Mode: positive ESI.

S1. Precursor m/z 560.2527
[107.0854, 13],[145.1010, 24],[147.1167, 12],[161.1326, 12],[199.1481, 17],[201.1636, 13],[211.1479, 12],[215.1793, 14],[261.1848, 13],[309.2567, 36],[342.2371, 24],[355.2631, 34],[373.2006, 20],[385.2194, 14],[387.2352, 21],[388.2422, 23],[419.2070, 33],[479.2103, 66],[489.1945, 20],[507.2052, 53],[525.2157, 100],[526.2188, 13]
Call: Tentative formulas, best first: C26H42NO10S+ (score 0.08, explains 96%). Precursor loses H2O + NH3 to 525.2157. Small ions: 161.1326 C12H17+, 147.1167 C11H15+, 145.1010 C11H13+, 107.0854 C8H11+. Retention time: 283 s.

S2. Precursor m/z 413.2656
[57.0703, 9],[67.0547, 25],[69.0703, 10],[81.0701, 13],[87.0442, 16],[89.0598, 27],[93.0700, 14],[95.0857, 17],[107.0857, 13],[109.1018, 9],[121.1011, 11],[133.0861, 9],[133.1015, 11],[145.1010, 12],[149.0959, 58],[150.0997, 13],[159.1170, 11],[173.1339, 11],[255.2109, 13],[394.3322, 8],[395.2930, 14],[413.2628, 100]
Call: Small ions: 159.1170 C12H15+, 145.1010 C11H13+, 133.1015 C10H13+, 133.0861 C6H13O3+, 121.1011 C9H13+, 109.1018 C8H13+, 107.0857 C8H11+, 95.0857 C7H11+, 93.0700 C7H9+, 89.0598 C4H9O2+, 87.0442 C4H7O2+, 81.0701 C6H9+, 69.0703 C5H9+, 67.0547 C5H7+, 57.0703 C4H9+. Retention time: 280 s.

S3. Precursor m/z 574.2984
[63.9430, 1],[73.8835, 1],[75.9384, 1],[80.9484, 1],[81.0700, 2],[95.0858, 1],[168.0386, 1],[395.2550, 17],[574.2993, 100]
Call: Tentative composition C34H41N2O6+. What was isolated is the M+1 isotope of that ion. Retention time: 279 s.

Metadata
Source given for the study: environmental samples
Acquired on: Q Exactive
Preparation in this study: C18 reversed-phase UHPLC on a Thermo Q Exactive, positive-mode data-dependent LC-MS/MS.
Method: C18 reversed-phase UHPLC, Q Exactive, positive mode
Project: EMP 500 Metabolomics
Repository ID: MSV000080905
